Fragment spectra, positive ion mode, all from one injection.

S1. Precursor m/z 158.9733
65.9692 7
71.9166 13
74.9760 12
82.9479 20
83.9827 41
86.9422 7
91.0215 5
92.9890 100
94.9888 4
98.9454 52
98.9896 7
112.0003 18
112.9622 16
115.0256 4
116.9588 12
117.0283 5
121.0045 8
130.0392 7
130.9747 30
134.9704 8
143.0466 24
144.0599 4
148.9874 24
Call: Reads as inorganic or metal-containing ion. Retention time: 1.9 min.

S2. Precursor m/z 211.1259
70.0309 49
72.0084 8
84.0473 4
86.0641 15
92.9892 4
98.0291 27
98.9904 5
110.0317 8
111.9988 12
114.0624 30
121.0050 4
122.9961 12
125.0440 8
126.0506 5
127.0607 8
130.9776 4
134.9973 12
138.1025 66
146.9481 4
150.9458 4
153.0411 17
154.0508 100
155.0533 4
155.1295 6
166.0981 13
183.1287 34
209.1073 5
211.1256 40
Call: Unknown. Retention time: 2.0 min.

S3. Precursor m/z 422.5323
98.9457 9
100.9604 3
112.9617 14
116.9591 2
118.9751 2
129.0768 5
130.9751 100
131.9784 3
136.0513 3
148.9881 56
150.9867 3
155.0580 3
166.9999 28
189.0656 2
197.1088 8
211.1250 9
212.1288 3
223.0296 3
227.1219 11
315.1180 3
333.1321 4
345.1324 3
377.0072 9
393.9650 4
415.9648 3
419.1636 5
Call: Reads as inorganic or metal-containing ion. Retention time: 2.1 min.

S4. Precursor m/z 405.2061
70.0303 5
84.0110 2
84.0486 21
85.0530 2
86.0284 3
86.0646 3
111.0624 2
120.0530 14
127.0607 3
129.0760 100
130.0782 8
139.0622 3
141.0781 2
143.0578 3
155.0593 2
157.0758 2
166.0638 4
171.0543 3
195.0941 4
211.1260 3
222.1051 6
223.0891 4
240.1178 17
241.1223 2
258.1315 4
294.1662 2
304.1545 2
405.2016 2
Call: Likely magnesium adduct ion: MgC14H34N2O8Na+. Retention time: 2.3 min.

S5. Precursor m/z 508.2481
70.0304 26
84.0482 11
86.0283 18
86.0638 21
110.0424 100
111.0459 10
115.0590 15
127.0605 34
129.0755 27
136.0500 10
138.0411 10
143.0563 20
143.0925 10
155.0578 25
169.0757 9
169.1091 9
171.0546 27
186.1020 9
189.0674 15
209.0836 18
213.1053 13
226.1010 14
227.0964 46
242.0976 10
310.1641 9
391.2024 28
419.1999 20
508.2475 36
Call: Low-mass fragments fit 143.0925 C5H11N4O+, 136.0500 C6H6N3O+. Retention time: 2.3 min.

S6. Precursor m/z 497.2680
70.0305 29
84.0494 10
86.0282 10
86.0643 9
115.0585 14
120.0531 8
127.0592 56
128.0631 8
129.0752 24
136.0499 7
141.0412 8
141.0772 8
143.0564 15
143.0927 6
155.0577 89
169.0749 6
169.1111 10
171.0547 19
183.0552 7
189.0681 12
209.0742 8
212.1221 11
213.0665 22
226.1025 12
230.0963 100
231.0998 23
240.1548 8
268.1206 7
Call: Low-mass fragments fit 143.0927 C5H11N4O+, 141.0772 C5H9N4O+. Retention time: 2.3 min.

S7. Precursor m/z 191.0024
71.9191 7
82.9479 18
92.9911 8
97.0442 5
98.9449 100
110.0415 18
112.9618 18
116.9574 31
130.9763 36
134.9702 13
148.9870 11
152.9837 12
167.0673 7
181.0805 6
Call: Reads as inorganic or metal-containing ion. Retention time: 2.3 min.

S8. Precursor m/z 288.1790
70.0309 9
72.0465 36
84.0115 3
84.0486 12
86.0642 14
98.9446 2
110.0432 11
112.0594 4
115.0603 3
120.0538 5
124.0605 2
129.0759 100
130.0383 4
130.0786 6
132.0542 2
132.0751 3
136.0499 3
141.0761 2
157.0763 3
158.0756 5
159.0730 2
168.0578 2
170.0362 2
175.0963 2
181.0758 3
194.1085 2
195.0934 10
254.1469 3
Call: Likely magnesium adduct ion: MgC13H28O5+. Retention time: 2.4 min.

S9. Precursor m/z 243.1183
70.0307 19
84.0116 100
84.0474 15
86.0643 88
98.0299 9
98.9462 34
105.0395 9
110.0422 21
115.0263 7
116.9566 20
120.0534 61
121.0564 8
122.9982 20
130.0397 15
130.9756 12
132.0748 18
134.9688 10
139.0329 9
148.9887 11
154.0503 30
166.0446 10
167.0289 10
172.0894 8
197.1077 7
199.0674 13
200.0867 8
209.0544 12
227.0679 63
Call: No confident match or formula. Retention time: 2.5 min.

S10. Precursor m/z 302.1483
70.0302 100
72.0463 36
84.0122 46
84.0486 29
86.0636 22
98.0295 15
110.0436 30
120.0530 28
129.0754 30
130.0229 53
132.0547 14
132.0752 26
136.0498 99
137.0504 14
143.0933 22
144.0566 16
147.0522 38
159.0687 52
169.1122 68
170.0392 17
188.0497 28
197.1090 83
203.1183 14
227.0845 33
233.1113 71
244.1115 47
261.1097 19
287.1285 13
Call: No confident match or formula. Retention time: 2.5 min.

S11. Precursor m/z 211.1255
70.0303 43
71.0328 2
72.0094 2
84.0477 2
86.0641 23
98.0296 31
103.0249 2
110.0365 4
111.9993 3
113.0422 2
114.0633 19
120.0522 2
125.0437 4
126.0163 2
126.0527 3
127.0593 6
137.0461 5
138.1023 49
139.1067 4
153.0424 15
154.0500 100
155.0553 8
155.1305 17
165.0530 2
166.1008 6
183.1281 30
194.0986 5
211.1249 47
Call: Not annotated. Retention time: 2.6 min.

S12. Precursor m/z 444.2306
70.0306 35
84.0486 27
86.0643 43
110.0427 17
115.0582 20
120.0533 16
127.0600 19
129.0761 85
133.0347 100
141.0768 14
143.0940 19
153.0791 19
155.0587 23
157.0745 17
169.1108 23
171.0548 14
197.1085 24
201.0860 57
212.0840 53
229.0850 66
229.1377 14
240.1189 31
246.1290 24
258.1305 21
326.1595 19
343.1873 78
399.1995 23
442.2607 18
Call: Low-mass fragments fit 141.0768 C5H9N4O+. Retention time: 2.7 min.

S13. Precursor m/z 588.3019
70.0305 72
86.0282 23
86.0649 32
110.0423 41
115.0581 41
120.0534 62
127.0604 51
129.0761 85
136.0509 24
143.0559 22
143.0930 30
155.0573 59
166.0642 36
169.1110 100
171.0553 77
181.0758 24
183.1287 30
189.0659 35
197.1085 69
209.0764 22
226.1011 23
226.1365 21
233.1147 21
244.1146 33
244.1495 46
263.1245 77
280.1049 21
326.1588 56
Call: Low-mass fragments fit 143.0930 C5H11N4O+. Retention time: 2.9 min.

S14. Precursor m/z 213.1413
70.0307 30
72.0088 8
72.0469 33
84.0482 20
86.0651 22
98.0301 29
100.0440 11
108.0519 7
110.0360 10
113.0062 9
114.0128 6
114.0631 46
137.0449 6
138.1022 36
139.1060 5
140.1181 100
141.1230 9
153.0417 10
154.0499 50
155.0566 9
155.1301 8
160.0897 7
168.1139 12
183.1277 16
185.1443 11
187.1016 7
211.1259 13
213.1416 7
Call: Unassigned. Retention time: 3.0 min.

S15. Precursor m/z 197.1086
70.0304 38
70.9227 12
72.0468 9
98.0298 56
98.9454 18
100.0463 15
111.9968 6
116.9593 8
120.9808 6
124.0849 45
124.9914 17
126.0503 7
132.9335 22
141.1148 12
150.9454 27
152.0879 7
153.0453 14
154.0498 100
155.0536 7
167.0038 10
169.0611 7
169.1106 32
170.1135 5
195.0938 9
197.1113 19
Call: Unknown. Retention time: 3.1 min.

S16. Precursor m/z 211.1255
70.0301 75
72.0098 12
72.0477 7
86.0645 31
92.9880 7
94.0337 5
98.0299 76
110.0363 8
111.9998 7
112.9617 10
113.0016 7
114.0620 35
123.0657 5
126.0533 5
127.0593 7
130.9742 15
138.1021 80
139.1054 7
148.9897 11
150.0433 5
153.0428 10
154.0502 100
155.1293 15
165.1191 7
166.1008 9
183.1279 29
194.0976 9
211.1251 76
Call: Unknown. Retention time: 3.9 min.

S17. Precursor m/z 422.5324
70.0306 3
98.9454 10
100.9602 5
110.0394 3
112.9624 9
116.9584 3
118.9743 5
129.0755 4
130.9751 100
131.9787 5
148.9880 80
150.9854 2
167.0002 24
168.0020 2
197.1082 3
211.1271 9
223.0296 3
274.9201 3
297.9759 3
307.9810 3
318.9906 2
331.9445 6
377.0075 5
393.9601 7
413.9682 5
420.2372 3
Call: Reads as inorganic or metal-containing ion. Retention time: 4.1 min.

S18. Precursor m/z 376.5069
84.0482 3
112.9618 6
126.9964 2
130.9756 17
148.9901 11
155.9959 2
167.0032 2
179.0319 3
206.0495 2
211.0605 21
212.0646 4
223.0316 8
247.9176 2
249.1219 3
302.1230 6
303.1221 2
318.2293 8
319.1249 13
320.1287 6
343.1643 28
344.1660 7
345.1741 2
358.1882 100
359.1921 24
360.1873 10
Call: Reads as inorganic or metal-containing ion. This scan alone may not settle the call. Retention time: 4.6 min.

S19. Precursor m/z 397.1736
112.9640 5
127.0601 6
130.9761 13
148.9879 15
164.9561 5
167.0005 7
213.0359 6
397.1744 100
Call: Tentative composition C20H26N2NaO5+. This scan alone may not settle the call. Retention time: 4.6 min.

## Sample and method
Species named by the depositors: Skin microbe isolates
Mass spectrometer: impact HD
Setting: human skin isolate
Extract: SPE HLB, 100% MeOH elution
Medium: TSB
Material: culture extract of skin isolate
Dataset: Human Skin Microbiome Isolates
MassIVE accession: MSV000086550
